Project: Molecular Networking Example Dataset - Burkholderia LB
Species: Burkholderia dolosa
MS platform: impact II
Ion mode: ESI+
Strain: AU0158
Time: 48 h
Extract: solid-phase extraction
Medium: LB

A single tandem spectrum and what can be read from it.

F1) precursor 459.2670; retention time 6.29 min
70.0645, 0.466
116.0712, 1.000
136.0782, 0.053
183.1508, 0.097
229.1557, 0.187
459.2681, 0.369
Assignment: Small ions: 116.0712 C5H10NO2+, 70.0645 C4H8N+. Commonly read as 70.0645 (proline immonium), though other structures fit. Tentative formulas, best first: C26H39N2O3S+ (100% of fragment height). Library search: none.
